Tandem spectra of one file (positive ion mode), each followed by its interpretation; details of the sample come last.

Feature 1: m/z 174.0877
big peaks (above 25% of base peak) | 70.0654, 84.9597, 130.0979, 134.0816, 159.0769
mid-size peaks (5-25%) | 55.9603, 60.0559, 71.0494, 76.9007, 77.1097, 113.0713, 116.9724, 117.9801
Ion formula probably C6H12N3O3+. Retention 21 s.
Candidates for C6H11N3O3 [M+H]+, with the chance of each: 0.33 2-oxoarginine, N=C(N)NCCCC(=O)C(=O)O; 0.67 none of these
Assigned peaks: 70.0654 = C4H8N+; 71.0494 = C4H7O+; 113.0713 = C5H9N2O+ (loss of CH3NO2); 130.0979 = C5H12N3O+ (loss of CO2); 134.0816 = C5H12NO3+ (loss of CN2)

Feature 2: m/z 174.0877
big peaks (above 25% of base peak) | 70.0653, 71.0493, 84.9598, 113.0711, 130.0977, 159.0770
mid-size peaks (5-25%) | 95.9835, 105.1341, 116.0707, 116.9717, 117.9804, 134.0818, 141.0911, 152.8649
Ion formula probably C6H12N3O3+. Retention 24 s.
Candidates for C6H11N3O3 [M+H]+, with the chance of each: 0.33 2-oxoarginine, N=C(N)NCCCC(=O)C(=O)O; 0.67 none of these
Assigned peaks: 70.0653 = C4H8N+; 71.0493 = C4H7O+; 113.0711 = C5H9N2O+ (loss of CH3NO2); 116.0707 = C5H10NO2+ (loss of CH2N2O); 130.0977 = C5H12N3O+ (loss of CO2); 134.0818 = C5H12NO3+ (loss of CN2)

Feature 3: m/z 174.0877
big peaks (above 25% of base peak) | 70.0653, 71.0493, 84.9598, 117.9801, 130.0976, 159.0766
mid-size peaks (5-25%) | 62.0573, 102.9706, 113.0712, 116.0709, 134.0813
Ion formula probably C6H12N3O3+. Retention 27 s.
Candidates for C6H11N3O3 [M+H]+, with the chance of each: 0.33 2-oxoarginine, N=C(N)NCCCC(=O)C(=O)O; 0.67 none of these
Assigned peaks: 70.0653 = C4H8N+; 71.0493 = C4H7O+; 113.0712 = C5H9N2O+ (loss of CH3NO2); 116.0709 = C5H10NO2+ (loss of CH2N2O); 130.0976 = C5H12N3O+ (loss of CO2); 134.0813 = C5H12NO3+ (loss of CN2)

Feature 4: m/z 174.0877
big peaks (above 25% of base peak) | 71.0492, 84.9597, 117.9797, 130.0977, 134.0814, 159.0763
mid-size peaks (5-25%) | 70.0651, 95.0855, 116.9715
Ion formula probably C6H12N3O3+. Retention 34 s.
Candidates for C6H11N3O3 [M+H]+, with the chance of each: 0.33 2-oxoarginine, N=C(N)NCCCC(=O)C(=O)O; 0.67 none of these
Assigned peaks: 70.0651 = C4H8N+; 71.0492 = C4H7O+; 130.0977 = C5H12N3O+ (loss of CO2); 134.0814 = C5H12NO3+ (loss of CN2)

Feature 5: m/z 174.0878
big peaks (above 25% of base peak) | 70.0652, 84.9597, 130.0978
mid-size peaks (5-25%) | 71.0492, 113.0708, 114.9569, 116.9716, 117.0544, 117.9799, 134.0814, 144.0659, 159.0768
Ion formula probably C6H12N3O3+. Retention 37 s.
Candidates for C6H11N3O3 [M+H]+, with the chance of each: 0.33 2-oxoarginine, N=C(N)NCCCC(=O)C(=O)O; 0.67 none of these
Assigned peaks: 70.0652 = C4H8N+; 71.0492 = C4H7O+; 113.0708 = C5H9N2O+ (loss of CH3NO2); 117.0544 = C5H9O3+ (loss of CH3N3); 130.0978 = C5H12N3O+ (loss of CO2); 134.0814 = C5H12NO3+ (loss of CN2)

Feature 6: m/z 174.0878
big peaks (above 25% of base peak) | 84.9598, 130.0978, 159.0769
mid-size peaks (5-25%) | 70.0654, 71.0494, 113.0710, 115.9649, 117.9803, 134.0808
Ion formula probably C6H12N3O3+. Retention 47 s.
Candidates for C6H11N3O3 [M+H]+, with the chance of each: 0.33 2-oxoarginine, N=C(N)NCCCC(=O)C(=O)O; 0.67 none of these
Assigned peaks: 70.0654 = C4H8N+; 71.0494 = C4H7O+; 113.0710 = C5H9N2O+ (loss of CH3NO2); 130.0978 = C5H12N3O+ (loss of CO2); 134.0808 = C5H12NO3+ (loss of CN2)

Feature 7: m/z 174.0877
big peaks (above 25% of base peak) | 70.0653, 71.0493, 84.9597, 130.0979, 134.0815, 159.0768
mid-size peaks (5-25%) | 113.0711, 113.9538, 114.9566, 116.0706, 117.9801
Ion formula probably C6H12N3O3+. Retention 64 s.
Candidates for C6H11N3O3 [M+H]+, with the chance of each: 0.33 2-oxoarginine, N=C(N)NCCCC(=O)C(=O)O; 0.67 none of these
Assigned peaks: 70.0653 = C4H8N+; 71.0493 = C4H7O+; 113.0711 = C5H9N2O+ (loss of CH3NO2); 116.0706 = C5H10NO2+ (loss of CH2N2O); 130.0979 = C5H12N3O+ (loss of CO2); 134.0815 = C5H12NO3+ (loss of CN2)

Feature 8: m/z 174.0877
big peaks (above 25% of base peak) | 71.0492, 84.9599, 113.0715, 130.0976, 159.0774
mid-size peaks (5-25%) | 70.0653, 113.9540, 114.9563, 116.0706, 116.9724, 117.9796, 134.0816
Ion formula probably C6H12N3O3+. Retention 70 s.
Candidates for C6H11N3O3 [M+H]+, with the chance of each: 0.33 2-oxoarginine, N=C(N)NCCCC(=O)C(=O)O; 0.67 none of these
Assigned peaks: 70.0653 = C4H8N+; 71.0492 = C4H7O+; 113.0715 = C5H9N2O+ (loss of CH3NO2); 116.0706 = C5H10NO2+ (loss of CH2N2O); 130.0976 = C5H12N3O+ (loss of CO2); 134.0816 = C5H12NO3+ (loss of CN2)

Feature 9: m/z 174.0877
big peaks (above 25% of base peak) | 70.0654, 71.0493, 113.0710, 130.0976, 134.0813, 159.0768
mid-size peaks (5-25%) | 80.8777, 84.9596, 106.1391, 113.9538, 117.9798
Ion formula probably C6H12N3O3+. Retention 74 s.
Candidates for C6H11N3O3 [M+H]+, with the chance of each: 0.33 2-oxoarginine, N=C(N)NCCCC(=O)C(=O)O; 0.67 none of these
Assigned peaks: 70.0654 = C4H8N+; 71.0493 = C4H7O+; 113.0710 = C5H9N2O+ (loss of CH3NO2); 130.0976 = C5H12N3O+ (loss of CO2); 134.0813 = C5H12NO3+ (loss of CN2)

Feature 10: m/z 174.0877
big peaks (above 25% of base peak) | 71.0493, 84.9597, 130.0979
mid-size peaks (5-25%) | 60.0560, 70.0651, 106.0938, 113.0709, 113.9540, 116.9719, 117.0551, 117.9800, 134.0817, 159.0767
Ion formula probably C6H12N3O3+. Retention 77 s.
Candidates for C6H11N3O3 [M+H]+, with the chance of each: 0.33 2-oxoarginine, N=C(N)NCCCC(=O)C(=O)O; 0.67 none of these
Assigned peaks: 70.0651 = C4H8N+; 71.0493 = C4H7O+; 113.0709 = C5H9N2O+ (loss of CH3NO2); 117.0551 = C5H9O3+ (loss of CH3N3); 130.0979 = C5H12N3O+ (loss of CO2); 134.0817 = C5H12NO3+ (loss of CN2)

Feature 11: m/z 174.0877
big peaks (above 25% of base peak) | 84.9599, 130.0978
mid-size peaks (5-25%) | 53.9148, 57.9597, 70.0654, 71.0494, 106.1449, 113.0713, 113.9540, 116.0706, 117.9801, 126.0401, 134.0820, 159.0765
Ion formula probably C6H12N3O3+. Retention 80 s.
Candidates for C6H11N3O3 [M+H]+, with the chance of each: 0.33 2-oxoarginine, N=C(N)NCCCC(=O)C(=O)O; 0.67 none of these
Assigned peaks: 70.0654 = C4H8N+; 71.0494 = C4H7O+; 113.0713 = C5H9N2O+ (loss of CH3NO2); 116.0706 = C5H10NO2+ (loss of CH2N2O); 130.0978 = C5H12N3O+ (loss of CO2); 134.0820 = C5H12NO3+ (loss of CN2)

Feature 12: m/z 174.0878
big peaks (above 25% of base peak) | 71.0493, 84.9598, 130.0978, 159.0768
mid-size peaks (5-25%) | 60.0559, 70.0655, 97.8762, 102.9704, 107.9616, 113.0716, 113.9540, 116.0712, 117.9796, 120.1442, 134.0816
Ion formula probably C6H12N3O3+. Retention 84 s.
Candidates for C6H11N3O3 [M+H]+, with the chance of each: 0.33 2-oxoarginine, N=C(N)NCCCC(=O)C(=O)O; 0.67 none of these
Assigned peaks: 70.0655 = C4H8N+; 71.0493 = C4H7O+; 113.0716 = C5H9N2O+ (loss of CH3NO2); 116.0712 = C5H10NO2+ (loss of CH2N2O); 130.0978 = C5H12N3O+ (loss of CO2); 134.0816 = C5H12NO3+ (loss of CN2)

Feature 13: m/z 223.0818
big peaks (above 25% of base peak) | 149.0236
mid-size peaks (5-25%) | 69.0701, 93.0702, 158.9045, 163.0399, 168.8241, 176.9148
Formula: undetermined. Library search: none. Retention 85 s.

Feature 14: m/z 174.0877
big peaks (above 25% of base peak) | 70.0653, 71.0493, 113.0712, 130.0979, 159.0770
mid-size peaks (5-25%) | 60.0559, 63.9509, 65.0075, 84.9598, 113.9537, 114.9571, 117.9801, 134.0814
Ion formula probably C6H12N3O3+. Retention 97 s.
Candidates for C6H11N3O3 [M+H]+, with the chance of each: 0.33 2-oxoarginine, N=C(N)NCCCC(=O)C(=O)O; 0.67 none of these
Assigned peaks: 70.0653 = C4H8N+; 71.0493 = C4H7O+; 113.0712 = C5H9N2O+ (loss of CH3NO2); 130.0979 = C5H12N3O+ (loss of CO2); 134.0814 = C5H12NO3+ (loss of CN2)

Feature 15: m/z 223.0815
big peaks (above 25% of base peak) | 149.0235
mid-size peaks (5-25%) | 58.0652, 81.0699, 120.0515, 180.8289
By mass alone: 58.0652 C3H8N+. Formula: undetermined. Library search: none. Retention 100 s.

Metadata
MS platform: Q Exactive
Preparation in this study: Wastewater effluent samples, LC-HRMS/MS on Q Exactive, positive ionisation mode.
Method: positive mode LC-MS/MS Q Exactive
Material: wastewater effluent
Data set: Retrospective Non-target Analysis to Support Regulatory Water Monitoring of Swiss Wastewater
